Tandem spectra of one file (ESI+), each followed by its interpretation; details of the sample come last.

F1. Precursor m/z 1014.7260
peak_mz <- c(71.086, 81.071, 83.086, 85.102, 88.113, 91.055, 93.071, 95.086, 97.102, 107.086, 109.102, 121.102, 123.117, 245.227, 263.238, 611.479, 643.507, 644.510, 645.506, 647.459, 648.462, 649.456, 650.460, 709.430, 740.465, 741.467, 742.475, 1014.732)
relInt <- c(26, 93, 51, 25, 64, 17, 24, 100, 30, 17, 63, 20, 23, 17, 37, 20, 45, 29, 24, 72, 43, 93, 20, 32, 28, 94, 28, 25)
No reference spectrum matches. Formula: undetermined. Small ions: 123.117 C9H15+, 121.102 C9H13+, 109.102 C8H13+, 107.086 C8H11+, 97.102 C7H13+, 95.086 C7H11+, 93.071 C7H9+, 91.055 C7H7+, 88.113 C5H14N+, 85.102 C6H13+, 83.086 C6H11+, 81.071 C6H9+, 71.086 C5H11+. RT 15.9 min.

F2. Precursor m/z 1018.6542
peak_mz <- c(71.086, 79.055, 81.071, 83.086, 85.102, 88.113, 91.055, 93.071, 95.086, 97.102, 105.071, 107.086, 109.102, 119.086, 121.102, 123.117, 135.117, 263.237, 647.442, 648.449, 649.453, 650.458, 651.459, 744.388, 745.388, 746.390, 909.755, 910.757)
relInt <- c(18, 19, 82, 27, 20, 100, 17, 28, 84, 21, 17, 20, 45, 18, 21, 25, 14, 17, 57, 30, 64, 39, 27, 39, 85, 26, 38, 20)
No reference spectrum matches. Formula: undetermined. Small ions: 123.117 C9H15+, 121.102 C9H13+, 119.086 C9H11+, 109.102 C8H13+, 107.086 C8H11+, 105.071 C8H9+, 97.102 C7H13+, 95.086 C7H11+, 93.071 C7H9+, 91.055 C7H7+, 88.113 C5H14N+, 85.102 C6H13+, 83.086 C6H11+, 81.071 C6H9+, 79.055 C6H7+, 71.086 C5H11+. RT 15.9 min.

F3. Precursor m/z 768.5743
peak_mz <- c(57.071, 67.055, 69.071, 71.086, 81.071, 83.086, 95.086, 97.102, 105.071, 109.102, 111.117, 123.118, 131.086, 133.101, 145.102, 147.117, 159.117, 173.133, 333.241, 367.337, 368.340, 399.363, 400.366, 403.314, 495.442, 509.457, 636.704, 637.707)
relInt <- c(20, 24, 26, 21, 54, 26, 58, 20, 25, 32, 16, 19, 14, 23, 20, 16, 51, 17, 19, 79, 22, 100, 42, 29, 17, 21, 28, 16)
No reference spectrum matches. Formula: undetermined. Small ions: 131.086 C10H11+, 123.118 C9H15+, 111.117 C8H15+, 109.102 C8H13+, 105.071 C8H9+, 97.102 C7H13+, 95.086 C7H11+, 83.086 C6H11+, 81.071 C6H9+, 71.086 C5H11+, 69.071 C5H9+, 67.055 C5H7+, 57.071 C4H9+. RT 16.0 min.

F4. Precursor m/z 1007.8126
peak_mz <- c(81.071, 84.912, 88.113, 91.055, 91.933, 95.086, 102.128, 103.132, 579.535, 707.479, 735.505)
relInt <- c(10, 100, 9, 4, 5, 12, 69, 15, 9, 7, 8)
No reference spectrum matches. Formula: undetermined. Small ions: 102.128 C6H16N+, 95.086 C7H11+, 88.113 C5H14N+, 81.071 C6H9+. RT 15.8 min.

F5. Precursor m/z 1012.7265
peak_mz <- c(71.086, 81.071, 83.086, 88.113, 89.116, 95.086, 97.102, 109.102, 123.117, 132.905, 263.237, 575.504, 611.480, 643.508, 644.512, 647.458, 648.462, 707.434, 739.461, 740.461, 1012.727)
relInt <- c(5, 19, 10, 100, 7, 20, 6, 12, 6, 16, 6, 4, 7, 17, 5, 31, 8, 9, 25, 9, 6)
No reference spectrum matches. Formula: undetermined. Small ions: 123.117 C9H15+, 109.102 C8H13+, 97.102 C7H13+, 95.086 C7H11+, 88.113 C5H14N+, 83.086 C6H11+, 81.071 C6H9+, 71.086 C5H11+. RT 15.9 min.

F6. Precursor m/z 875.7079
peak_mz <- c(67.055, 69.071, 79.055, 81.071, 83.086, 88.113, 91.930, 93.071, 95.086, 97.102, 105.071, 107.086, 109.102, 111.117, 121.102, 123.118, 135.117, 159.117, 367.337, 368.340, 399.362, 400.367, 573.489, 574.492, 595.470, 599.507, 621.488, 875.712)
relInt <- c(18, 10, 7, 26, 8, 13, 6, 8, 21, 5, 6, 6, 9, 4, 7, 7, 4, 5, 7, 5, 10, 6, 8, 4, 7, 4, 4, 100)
C55H96NaO6+; most likely C55H96O6 as [M+Na]+. No structure assigned. Likely class: Glycerolipids. This scan alone may not settle the call. (p = 0.85). RT 15.9 min.
Peak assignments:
  875.712 = C55H96NaO6+ precursor
  595.470 = C37H64NaO4+
  159.117 = C12H15+
  135.117 = C10H15+
  123.118 = C9H15+
  121.102 = C9H13+
  111.117 = C8H15+
  109.102 = C8H13+
  107.086 = C8H11+
  105.071 = C8H9+
  97.102 = C7H13+
  95.086 = C7H11+
  93.071 = C7H9+
  83.086 = C6H11+
  81.071 = C6H9+
  79.055 = C6H7+
  69.071 = C5H9+
  67.055 = C5H7+

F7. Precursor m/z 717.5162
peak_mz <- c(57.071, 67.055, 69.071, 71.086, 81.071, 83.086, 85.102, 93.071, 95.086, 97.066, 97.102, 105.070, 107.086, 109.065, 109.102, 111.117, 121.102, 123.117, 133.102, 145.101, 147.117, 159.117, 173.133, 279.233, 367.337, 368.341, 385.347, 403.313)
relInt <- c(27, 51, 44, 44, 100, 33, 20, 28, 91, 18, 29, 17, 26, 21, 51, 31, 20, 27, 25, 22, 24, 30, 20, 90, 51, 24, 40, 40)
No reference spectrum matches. Formula: undetermined. Small ions: 133.102 C10H13+, 121.102 C9H13+, 111.117 C8H15+, 109.102 C8H13+, 107.086 C8H11+, 105.070 C8H9+, 97.102 C7H13+, 95.086 C7H11+, 93.071 C7H9+, 85.102 C6H13+, 83.086 C6H11+, 81.071 C6H9+, 71.086 C5H11+, 69.071 C5H9+, 67.055 C5H7+, 57.071 C4H9+. RT 15.9 min.

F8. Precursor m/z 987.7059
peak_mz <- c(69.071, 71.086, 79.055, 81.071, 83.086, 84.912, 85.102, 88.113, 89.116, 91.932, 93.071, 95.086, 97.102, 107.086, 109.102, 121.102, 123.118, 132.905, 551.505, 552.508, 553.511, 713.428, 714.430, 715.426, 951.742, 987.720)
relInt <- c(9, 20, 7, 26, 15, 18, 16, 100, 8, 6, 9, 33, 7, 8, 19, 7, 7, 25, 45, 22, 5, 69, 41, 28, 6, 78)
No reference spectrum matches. Formula: undetermined. Small ions: 123.118 C9H15+, 121.102 C9H13+, 109.102 C8H13+, 107.086 C8H11+, 97.102 C7H13+, 95.086 C7H11+, 93.071 C7H9+, 88.113 C5H14N+, 85.102 C6H13+, 83.086 C6H11+, 81.071 C6H9+, 79.055 C6H7+, 71.086 C5H11+, 69.071 C5H9+. RT 15.9 min.

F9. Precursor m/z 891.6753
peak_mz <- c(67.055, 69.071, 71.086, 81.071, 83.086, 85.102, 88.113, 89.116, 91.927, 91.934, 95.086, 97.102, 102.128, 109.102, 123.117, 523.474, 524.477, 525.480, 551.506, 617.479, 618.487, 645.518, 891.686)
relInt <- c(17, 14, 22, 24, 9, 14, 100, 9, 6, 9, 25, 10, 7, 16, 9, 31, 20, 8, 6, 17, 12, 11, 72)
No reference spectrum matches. Formula: undetermined. Small ions: 123.117 C9H15+, 109.102 C8H13+, 102.128 C6H16N+, 97.102 C7H13+, 95.086 C7H11+, 88.113 C5H14N+, 85.102 C6H13+, 83.086 C6H11+, 81.071 C6H9+, 71.086 C5H11+, 69.071 C5H9+, 67.055 C5H7+. RT 15.9 min.

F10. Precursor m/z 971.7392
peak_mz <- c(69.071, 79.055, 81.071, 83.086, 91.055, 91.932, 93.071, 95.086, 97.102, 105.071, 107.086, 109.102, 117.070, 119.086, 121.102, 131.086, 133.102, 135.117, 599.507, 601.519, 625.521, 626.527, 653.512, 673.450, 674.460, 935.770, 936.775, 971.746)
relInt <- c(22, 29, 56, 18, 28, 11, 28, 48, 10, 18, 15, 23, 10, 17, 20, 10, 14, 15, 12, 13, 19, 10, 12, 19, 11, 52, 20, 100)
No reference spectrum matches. Formula: undetermined. Precursor loses HCl to 935.770. Small ions: 133.102 C10H13+, 131.086 C10H11+, 121.102 C9H13+, 119.086 C9H11+, 117.070 C9H9+, 109.102 C8H13+, 107.086 C8H11+, 105.071 C8H9+, 97.102 C7H13+, 95.086 C7H11+, 93.071 C7H9+, 91.055 C7H7+, 83.086 C6H11+, 81.071 C6H9+, 79.055 C6H7+, 69.071 C5H9+. RT 15.8 min.

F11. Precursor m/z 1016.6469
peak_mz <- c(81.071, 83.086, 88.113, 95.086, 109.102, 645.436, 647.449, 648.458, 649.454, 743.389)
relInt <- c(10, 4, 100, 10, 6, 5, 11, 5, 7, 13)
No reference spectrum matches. Formula: undetermined. Small ions: 109.102 C8H13+, 95.086 C7H11+, 88.113 C5H14N+, 81.071 C6H9+. RT 15.9 min.

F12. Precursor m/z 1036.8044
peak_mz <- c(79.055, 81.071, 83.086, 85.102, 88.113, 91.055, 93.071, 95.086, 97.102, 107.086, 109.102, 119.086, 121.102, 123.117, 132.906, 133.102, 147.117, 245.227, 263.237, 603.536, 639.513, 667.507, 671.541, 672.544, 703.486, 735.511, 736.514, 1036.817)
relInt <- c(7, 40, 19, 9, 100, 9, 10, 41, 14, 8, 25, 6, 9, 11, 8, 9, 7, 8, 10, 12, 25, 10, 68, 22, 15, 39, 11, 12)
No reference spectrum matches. Formula: undetermined. Small ions: 133.102 C10H13+, 123.117 C9H15+, 121.102 C9H13+, 119.086 C9H11+, 109.102 C8H13+, 107.086 C8H11+, 97.102 C7H13+, 95.086 C7H11+, 93.071 C7H9+, 91.055 C7H7+, 88.113 C5H14N+, 85.102 C6H13+, 83.086 C6H11+, 81.071 C6H9+, 79.055 C6H7+. RT 15.8 min.

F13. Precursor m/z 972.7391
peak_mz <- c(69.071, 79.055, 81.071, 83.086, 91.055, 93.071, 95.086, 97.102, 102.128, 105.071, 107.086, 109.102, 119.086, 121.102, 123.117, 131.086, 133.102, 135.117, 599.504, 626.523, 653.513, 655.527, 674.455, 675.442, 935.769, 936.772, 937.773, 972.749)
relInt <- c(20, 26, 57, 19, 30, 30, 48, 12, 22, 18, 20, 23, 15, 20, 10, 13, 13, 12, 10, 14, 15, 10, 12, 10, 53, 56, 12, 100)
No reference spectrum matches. Formula: undetermined. Precursor loses HCl to 936.772. Small ions: 133.102 C10H13+, 131.086 C10H11+, 123.117 C9H15+, 121.102 C9H13+, 119.086 C9H11+, 109.102 C8H13+, 107.086 C8H11+, 105.071 C8H9+, 102.128 C6H16N+, 97.102 C7H13+, 95.086 C7H11+, 93.071 C7H9+, 91.055 C7H7+, 83.086 C6H11+, 81.071 C6H9+, 79.055 C6H7+, 69.071 C5H9+. RT 15.8 min.

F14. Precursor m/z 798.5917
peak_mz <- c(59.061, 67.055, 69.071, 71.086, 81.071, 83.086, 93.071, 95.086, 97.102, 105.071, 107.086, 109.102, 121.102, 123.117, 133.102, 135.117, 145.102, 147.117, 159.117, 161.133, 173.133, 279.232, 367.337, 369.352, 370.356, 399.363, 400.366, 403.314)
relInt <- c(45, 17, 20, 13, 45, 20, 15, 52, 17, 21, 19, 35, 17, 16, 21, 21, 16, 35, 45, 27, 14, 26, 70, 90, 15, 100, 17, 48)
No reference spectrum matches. Formula: undetermined. Small ions: 133.102 C10H13+, 123.117 C9H15+, 121.102 C9H13+, 109.102 C8H13+, 107.086 C8H11+, 105.071 C8H9+, 97.102 C7H13+, 95.086 C7H11+, 93.071 C7H9+, 83.086 C6H11+, 81.071 C6H9+, 71.086 C5H11+, 69.071 C5H9+, 67.055 C5H7+, 59.061 C2H7N2+. RT 15.8 min.

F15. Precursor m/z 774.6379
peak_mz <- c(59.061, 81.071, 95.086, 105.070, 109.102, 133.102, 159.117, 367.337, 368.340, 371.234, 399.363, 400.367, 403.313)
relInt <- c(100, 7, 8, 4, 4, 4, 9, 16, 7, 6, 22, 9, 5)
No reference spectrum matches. Formula: undetermined. Small ions: 95.086 C7H11+, 81.071 C6H9+, 59.061 C2H7N2+. RT 15.9 min.

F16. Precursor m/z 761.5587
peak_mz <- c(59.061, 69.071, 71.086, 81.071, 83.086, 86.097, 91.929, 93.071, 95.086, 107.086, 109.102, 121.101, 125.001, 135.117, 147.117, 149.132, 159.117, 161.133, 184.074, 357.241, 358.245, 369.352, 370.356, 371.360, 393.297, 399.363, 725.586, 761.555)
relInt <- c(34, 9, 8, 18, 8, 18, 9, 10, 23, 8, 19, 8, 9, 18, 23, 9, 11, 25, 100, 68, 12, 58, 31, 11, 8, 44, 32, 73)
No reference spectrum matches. Formula: undetermined. Precursor loses HCl to 725.586. Small ions: 135.117 C10H15+, 109.102 C8H13+, 95.086 C7H11+, 93.071 C7H9+, 86.097 C5H12N+, 83.086 C6H11+, 81.071 C6H9+, 71.086 C5H11+, 69.071 C5H9+, 59.061 C2H7N2+. RT 16.0 min.

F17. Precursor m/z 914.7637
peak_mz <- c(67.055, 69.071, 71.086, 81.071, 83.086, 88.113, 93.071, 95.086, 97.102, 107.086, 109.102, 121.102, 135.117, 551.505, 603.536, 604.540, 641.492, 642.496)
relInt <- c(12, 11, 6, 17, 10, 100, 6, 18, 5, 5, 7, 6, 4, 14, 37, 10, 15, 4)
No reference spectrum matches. Formula: undetermined. Small ions: 121.102 C9H13+, 109.102 C8H13+, 95.086 C7H11+, 93.071 C7H9+, 88.113 C5H14N+, 83.086 C6H11+, 81.071 C6H9+, 71.086 C5H11+, 69.071 C5H9+, 67.055 C5H7+. RT 15.9 min.

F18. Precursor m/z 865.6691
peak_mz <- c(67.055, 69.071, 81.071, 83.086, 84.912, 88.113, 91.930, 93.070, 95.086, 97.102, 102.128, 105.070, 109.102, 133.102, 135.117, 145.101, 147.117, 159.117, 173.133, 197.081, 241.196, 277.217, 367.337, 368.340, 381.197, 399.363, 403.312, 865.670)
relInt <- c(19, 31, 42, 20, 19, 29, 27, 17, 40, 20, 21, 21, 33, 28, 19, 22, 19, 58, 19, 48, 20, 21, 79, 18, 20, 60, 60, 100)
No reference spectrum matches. Formula: undetermined. Small ions: 133.102 C10H13+, 109.102 C8H13+, 105.070 C8H9+, 102.128 C6H16N+, 97.102 C7H13+, 95.086 C7H11+, 93.070 C7H9+, 88.113 C5H14N+, 83.086 C6H11+, 81.071 C6H9+, 69.071 C5H9+, 67.055 C5H7+. RT 15.9 min.

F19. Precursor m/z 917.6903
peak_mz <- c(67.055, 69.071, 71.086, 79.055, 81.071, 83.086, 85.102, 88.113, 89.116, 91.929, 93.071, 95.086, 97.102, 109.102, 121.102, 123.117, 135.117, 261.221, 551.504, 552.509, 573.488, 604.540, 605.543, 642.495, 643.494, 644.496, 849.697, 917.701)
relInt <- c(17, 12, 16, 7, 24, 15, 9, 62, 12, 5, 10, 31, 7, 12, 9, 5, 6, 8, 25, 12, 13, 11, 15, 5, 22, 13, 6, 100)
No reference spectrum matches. Formula: undetermined. Small ions: 135.117 C10H15+, 123.117 C9H15+, 121.102 C9H13+, 109.102 C8H13+, 97.102 C7H13+, 95.086 C7H11+, 93.071 C7H9+, 88.113 C5H14N+, 85.102 C6H13+, 83.086 C6H11+, 81.071 C6H9+, 79.055 C6H7+, 71.086 C5H11+, 69.071 C5H9+, 67.055 C5H7+. RT 15.9 min.

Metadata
Organism or sample type: Homo sapiens
Instrument: Q-Exactive
Preparation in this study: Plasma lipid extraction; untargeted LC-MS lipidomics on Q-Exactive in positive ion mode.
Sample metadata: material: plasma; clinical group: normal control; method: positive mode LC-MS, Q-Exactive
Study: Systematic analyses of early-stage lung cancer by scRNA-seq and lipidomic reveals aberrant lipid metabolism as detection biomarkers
